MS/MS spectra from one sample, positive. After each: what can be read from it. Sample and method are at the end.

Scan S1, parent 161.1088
**major (>50%)** 115.0535 [C9H7+ loss of CH6N2]	144.0805 [C10H10N+ loss of NH3]	143.0719
**moderate (15-50%)** 117.0580	91.0530 [C7H7+ loss of C3H6N2]	116.0593
**minor (<15%)** 155.0586	142.0635	89.0378 [C7H5+ loss of C3H8N2]	129.0586	90.0450	67.0392	145.0850	127.0519	145.0620	74.9329	103.0540 [C8H7+ loss of C2H6N2]
Result: Likely Tryptamine, NCCc1c[nH]c2ccccc12 (C10H12N2, [M+H]+). Retention time: 1.3 min.
Ranked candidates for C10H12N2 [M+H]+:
Tryptamine, NCCc1c[nH]c2ccccc12: 78%
other: 22%

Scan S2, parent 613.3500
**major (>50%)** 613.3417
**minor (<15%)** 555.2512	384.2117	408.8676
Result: Ion formula C26H54NaO14+; adduct and structure open. Another ion of the same compound would help confirm this. Retention time: 3.4 min.

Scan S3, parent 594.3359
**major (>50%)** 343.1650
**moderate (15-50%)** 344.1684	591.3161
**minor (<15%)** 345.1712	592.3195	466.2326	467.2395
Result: Tentative composition C33H45N4O6+. The selected precursor is its M+1 isotope peak. Retention time: 4.2 min.

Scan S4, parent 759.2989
**major (>50%)** 759.2906 [C39H43N4O12+ precursor]
**moderate (15-50%)** 741.2747 [C39H41N4O11+ loss of H2O]	583.2538 [C33H35N4O6+]	297.1236	379.2956
**minor (<15%)** 742.2770	401.2791	473.1553	585.2753	361.2841	584.2493	474.1654	626.2710	355.2671	279.1079	523.2398	321.1212	333.2029	353.2278	353.1561	625.2108	674.8521
Result: Tentative composition C39H43N4O12+. A better scan would help confirm this. Retention time: 4.8 min.

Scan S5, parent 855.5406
**major (>50%)** 855.5309 [C48H80KO10+ precursor]
**minor (<15%)** 447.2679	448.2771	483.2596 [C25H39O9+]	465.2519	837.5089	414.3033	453.2601	651.3879 [C34H60KO9+]	642.8733	616.3727	421.3112	373.2759 [C24H37O3+]	535.2017	853.5143	484.2671	401.2733	588.3412
Result: Tentative composition C48H80KO10+. Another ion of the same compound would help confirm this. Retention time: 4.8 min.

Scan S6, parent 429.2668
**major (>50%)** 429.2610 [C24H38NaO5+ precursor]
**minor (<15%)** 427.2170	353.2450	409.2035	335.2350	354.2467	410.2103	336.2402	371.2617	211.1467	159.1166 [C12H15+]	317.2226	145.1012 [C11H13+]	229.1547 [C14H22NaO+]	355.2563 [C22H36NaO2+ loss of C2H2O3]	225.1634 [C17H21+]	210.1397	271.1654	372.2593	175.1068 [C10H16NaO+]	95.0870	133.0984
Result: Tentative composition C24H38NaO5+. A better scan would help confirm this. Retention time: 4.9 min.

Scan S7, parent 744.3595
**major (>50%)** 712.3236 [C40H46N3O9+ loss of CH4O]
**moderate (15-50%)** 713.3248	694.3109 [C40H44N3O8+ loss of CH6O2]	362.1140	151.0733	741.2767	95.0494 [C6H7O+]	695.3136	191.1056 [C12H15O2+]	123.0806 [C8H11O+]	163.1111 [C11H15O+]
**minor (<15%)** 203.1421 [C14H19O+]	742.2776	714.3272	676.3085 [C38H46NO10+ loss of C3H4N2]	201.1267 [C14H17O+]	161.0961 [C11H13O+]	179.1065 [C11H15O2+]	135.0818	363.1153	153.0898 [C9H13O2+]	249.1483 [C15H21O3+]
Result: Likely COC1C=COC2(C)Oc3c(C)c(O)c4c(O)c(c5c(nc6cc(C)ccn65)c4c3C2=O)NC(=O)C(C)=CC=CC(C)C(O)C(C)C(O)C(C)C(O)C1C (C41H49N3O10, [M+H]+). Retention time: 5.1 min.
Ranked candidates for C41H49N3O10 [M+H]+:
COC1C=COC2(C)Oc3c(C)c(O)c4c(O)c(c5c(nc6cc(C)ccn65)c4c3C2=O)NC(=O)C(C)=CC=CC(C)C(O)C(C)C(O)C(C)C(O)C1C: 70%
other: 30%

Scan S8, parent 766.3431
**major (>50%)** 766.3325 [C41H49N3NaO10+ precursor]
**moderate (15-50%)** 734.3064 [C40H45N3NaO9+ loss of CH4O]
**minor (<15%)** 369.0916	506.1627	735.2963	384.0934	736.2988	594.2213	475.1700	603.1989	640.3270
Result: Tentatively COC1C=COC2(C)Oc3c(C)c(O)c4c(O)c(c5c(nc6cc(C)ccn65)c4c3C2=O)NC(=O)C(C)=CC=CC(C)C(O)C(C)C(O)C(C)C(O)C1C (C41H49N3O10, [M+Na]+). Another ion of the same compound would help confirm this. Retention time: 5.1 min.

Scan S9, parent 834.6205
**major (>50%)** 431.2769 [C26H39O5+]
**moderate (15-50%)** 373.2739 [C24H37O3+]	355.2631 [C24H35O2+]	426.3210 [C24H44NO5+]
**minor (<15%)** 432.2803	374.2775	449.2863	356.2659	427.3258
Result: Tentative composition C48H84NO10+. A better scan would help confirm this. Retention time: 5.3 min.

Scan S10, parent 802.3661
**major (>50%)** 752.3185 [C42H46N3O10+ loss of CH6O2]	362.1127
**moderate (15-50%)** 784.3427 [C43H50N3O11+ loss of H2O]	770.3304 [C42H48N3O11+ loss of CH4O]	753.3226	785.3458	771.3282	363.1172	355.2642 [C24H35O2+]	153.0911 [C9H13O2+]	107.0845 [C8H11+]	766.3340 [C43H48N3O10+ loss of 2 H2O]
**minor (<15%)** 734.3041 [C42H44N3O9+ loss of CH8O3]	179.1063 [C11H15O2+]	767.3304	149.0598 [C9H9O2+]	735.3151	754.3243	347.1019	373.2771	540.2150	786.3501
Result: C43H52N3O12+; most likely C43H51N3O12 as [M+H]+. No structure assigned. Retention time: 5.3 min.
Ranked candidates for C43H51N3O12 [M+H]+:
COC1C=COC2(C)Oc3c(C)c(O)c4c(O)c(c5c(nc6cc(C)ccn65)c4c3C2=O)NC(=O)C(CO)=CC=CC(C)C(O)C(C)C(O)C(C)C(OC(C)=O)C1C: 7%
COC1C=COC2(C)Oc3c(C)c(O)c4c(O)c(c5c(nc6cc(C)ccn65)c4c3C2=O)NC(=O)C(C)=CC=CC(CO)C(O)C(C)C(O)C(C)C(OC(C)=O)C1C: 6%
COC1C=COC2(C)Oc3c(C)c(O)c4c(O)c(c5c(nc6cc(C)ccn65)c4c3C2=O)NC(=O)C(C)=CC=CC(C)(O)C(O)C(C)C(O)C(C)C(OC(C)=O)C1C (in silico): 3%
other: 84%

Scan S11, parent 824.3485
**major (>50%)** 824.3384 [C43H51N3NaO12+ precursor]
**moderate (15-50%)** 467.2664	431.2726	792.3134 [C42H47N3NaO11+ loss of CH4O]	449.2598	432.2735
**minor (<15%)** 793.3172	765.3297 [C42H50N2NaO10+ loss of CHNO2]	468.2685	805.5363	678.2961	794.3182	679.3020	764.3149	450.2716	369.0896	822.3117	426.7904	357.2776	362.1138	437.2602	766.3233
Result: C43H51N3NaO12+; most likely C43H51N3O12 as [M+Na]+. No structure assigned. Another ion of the same compound would help confirm this. Retention time: 5.4 min.

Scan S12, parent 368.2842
**major (>50%)** 85.0275 [C4H5O2+]
**minor (<15%)** 368.2802 [C21H38NO4+ precursor]	144.0990	119.0844 [C9H11+]	95.0855 [C7H11+]	60.0813 [C3H10N+]	109.1017 [C8H13+]	67.0540 [C5H7+]	91.0560	107.0859 [C8H11+]	81.0679 [C6H9+]	79.0538 [C6H7+]	97.0634 [C6H9O+]	145.1083	299.2004	133.0983	84.0796 [C5H10N+]
Result: Tentative composition C21H38NO4+. A better scan would help confirm this. Retention time: 5.5 min.

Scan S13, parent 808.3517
**major (>50%)** 808.3428 [C43H51N3NaO11+ precursor]
**moderate (15-50%)** 776.3163 [C42H47N3NaO10+ loss of CH4O]
**minor (<15%)** 777.3212	748.3214	754.3337	749.3263	662.2849	716.2963	755.3377	369.0854	550.1287	663.2890	792.2825	778.3248	786.3591	568.1398	722.3053	540.1453	151.0749 [C9H11O2+]	750.3309	717.2993	805.8354
Result: [M+Na]+ of C43H51N3O11; probably Rifaximin, COC1C=COC2(C)Oc3c(C)c(O)c4c(O)c(c5c(nc6cc(C)ccn65)c4c3C2=O)NC(=O)C(C)=CC=CC(C)C(O)C(C)C(O)C(C)C(OC(C)=O)C1C or a near isomer. A better scan would help confirm this. Retention time: 5.8 min.
Ranked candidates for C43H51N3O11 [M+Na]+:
Rifaximin, COC1C=COC2(C)Oc3c(C)c(O)c4c(O)c(c5c(nc6cc(C)ccn65)c4c3C2=O)NC(=O)C(C)=CC=CC(C)C(O)C(C)C(O)C(C)C(OC(C)=O)C1C: 47%
COC1C=COC2(C)Oc3c(C)c(O)c4c(c3C2=O)C(=N)C(Nc2ccccc2)=C(NC(=O)C(C)=CC=CC(C)C(O)C(C)C(O)C(C)C(OC(C)=O)C1C)C4=O: 5%
CCc1ccn2c(c1)nc1c3c4c5cc(O)c3c(O)c(c12)NC(=O)C(C)=CC=CC(C)C(O)C(C)C(O)C(C)C(OC(C)=O)C(C)C(OC)C=COC(C)(O5)C4=O: 3%
COC1C=COC2(C)Oc3c(C)c(O)c4c(O)c(c5c(nc6c(C)cccn65)c4c3C2=O)NC(=O)C(C)=CC=CC(C)C(O)C(C)C(O)C(C)C(OC(C)=O)C1C: 3%
other: 42%

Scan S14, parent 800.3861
**major (>50%)** 357.2785 [C24H37O2+]	768.3486 [C43H50N3O10+ loss of CH4O]	165.0906 [C10H13O2+]
**moderate (15-50%)** 177.1274 [C12H17O+]	769.3553	193.1220 [C12H17O2+]	361.0843	358.2817	362.1137	205.1196	449.2579
**minor (<15%)** 137.0954 [C9H13O+]	329.2104 [C21H29O3+]	770.3521	415.2828	109.1002 [C8H13+]	431.2492	750.3405 [C43H48N3O9+ loss of CH6O2]	311.1977	153.0909 [C9H13O2+]	109.0640 [C7H9O+]	159.1171 [C12H15+]
Result: C44H54N3O11+; most likely C44H53N3O11 as [M+H]+. No structure assigned. A better scan would help confirm this. Retention time: 6.0 min.

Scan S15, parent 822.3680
**major (>50%)** 822.3569 [C44H53N3NaO11+ precursor]
**moderate (15-50%)** 449.2579	790.3287 [C43H49N3NaO10+ loss of CH4O]
**minor (<15%)** 762.3392	450.2532	431.2490	791.3547	467.2642	676.3066	677.2961	763.3468	627.3950	369.0746	730.3198	627.8866	357.2816 [C21H38N2NaO+]	736.3269	432.2531	786.3430	415.2744	429.2252	600.3972
Result: C44H53N3NaO11+; most likely C44H53N3O11 as [M+Na]+. No structure assigned. Another ion of the same compound would help confirm this. Retention time: 6.0 min.

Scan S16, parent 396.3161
**major (>50%)** 396.3116 [C23H42NO4+ precursor]
**moderate (15-50%)** 85.0284 [C4H5O2+]
**minor (<15%)** 144.1016 [C7H14NO2+]	217.1902	337.2362 [C20H33O4+ loss of C3H9N]	97.1012 [C7H13+]	235.2038 [C16H27O+]	121.1029	86.0321	157.0480 [C7H9O4+]
Result: Tentative composition C23H42NO4+. A better scan would help confirm this. Retention time: 6.0 min.

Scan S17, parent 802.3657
**major (>50%)** 361.0820
**moderate (15-50%)** 362.0876	770.3289 [C42H48N3O11+ loss of CH4O]
**minor (<15%)** 771.3318	363.0921	802.3544 [C43H52N3O12+ precursor]	379.0931
Result: C43H52N3O12+; most likely C43H51N3O12 as [M+H]+. No structure assigned. Retention time: 6.3 min.
Ranked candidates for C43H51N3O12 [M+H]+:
COC1C=COC2(C)Oc3c(C)c(O)c4c(O)c(c5c(nc6cc(C)ccn65)c4c3C2=O)NC(=O)C(C)=CC=CC(C)C(O)C(C)C(O)C(C)(O)C(OC(C)=O)C1C: 11%
COC1C=COC2(C)Oc3c(C)c(O)c4c(O)c(c5c(nc6cc(C)ccn65)c4c3C2=O)NC(=O)C(C)=CC=CC(C)C(O)C(C)(O)C(O)C(C)C(OC(C)=O)C1C: 9%
COC1C=COC2(C)Oc3c(C)c(O)c4c(O)c(c(C=Nc5ccncc5)c(O)c4c3C2=O)NC(=O)C(C)=CC=CC(C)C(O)C(C)C(O)C(C)C(OC(C)=O)C1C: 7%
COC1C=COC2(C)Oc3c(C)c(O)c4c(O)c(c5c(nc6cc(CO)ccn65)c4c3C2=O)NC(=O)C(C)=CC=CC(C)C(O)C(C)C(O)C(C)C(OC(C)=O)C1C: 6%
COC1C=COC2(C)Oc3c(C)c(O)c4c(O)c(c(C=Nc5ccccn5)c(O)c4c3C2=O)NC(=O)C(C)=CC=CC(C)C(O)C(C)C(O)C(C)C(OC(C)=O)C1C: 4%
other: 63%

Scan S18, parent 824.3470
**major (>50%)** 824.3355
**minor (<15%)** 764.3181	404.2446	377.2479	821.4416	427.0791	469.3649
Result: Tentative composition C43H51N3NaO12+. Another ion of the same compound would help confirm this. Retention time: 6.3 min.

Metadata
Source: Homo sapiens
Mass spectrometer: maXis
Study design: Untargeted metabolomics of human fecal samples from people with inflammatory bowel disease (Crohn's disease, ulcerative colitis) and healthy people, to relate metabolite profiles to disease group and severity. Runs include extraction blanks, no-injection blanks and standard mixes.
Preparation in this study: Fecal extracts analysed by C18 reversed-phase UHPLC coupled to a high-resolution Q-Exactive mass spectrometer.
Sample: clinical group: Crohn's disease; material: feces
Data set: IBD Severity Part 2 Human Samples
Tags: Human, IBD, Fecal, Serum
